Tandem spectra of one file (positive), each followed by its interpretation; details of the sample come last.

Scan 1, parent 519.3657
181.0811:6 237.1133:7[C13H17O4+] 339.2886:6 519.3669:100[C29H52NaO6+ precursor]
Identity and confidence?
Best ion formula, uncertain: C29H52NaO6+. This ion alone may not settle the call. Retention 572 s.

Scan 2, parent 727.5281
148.9972:14 183.0419:10[C5H12O5P+] 184.0731:9 598.4888:12 599.5039:33[C39H67O4+ loss of C2H9O4P] 600.5083:14 601.5198:100[C39H69O4+ loss of C2H7O4P] 602.5239:46 603.5234:10 724.4988:12
What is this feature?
Tentatively CCCCCC=CCC=CCCCCCCCC(=O)OC(COC(=O)CCCCCCCC=CCCCCCCCC)COP(=O)(O)OCC or a related isomer (C41H75O8P, [M+H]+). Retention 571 s.
Possible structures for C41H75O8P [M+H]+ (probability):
  CCCCCC=CCC=CCCCCCCCC(=O)OC(COC(=O)CCCCCCCC=CCCCCCCCC)COP(=O)(O)OCC (0.60)
  CCCCCC=CCC=CCCCCCCCCCC(=O)OC(COC(=O)CCCCCCCC=CCCCCCC)COP(=O)(O)OCC (0.04)
  not listed (0.36)

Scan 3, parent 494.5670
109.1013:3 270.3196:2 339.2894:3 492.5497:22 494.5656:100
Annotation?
Ion formula C34H72N+; adduct and structure open. Retention 571 s.

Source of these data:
Source given for the study: food metagenome
Acquired on: maXis
Run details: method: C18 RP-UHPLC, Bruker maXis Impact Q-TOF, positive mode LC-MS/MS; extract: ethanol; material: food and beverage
Dataset: Global Foodomics dataset 3500
Keywords: food
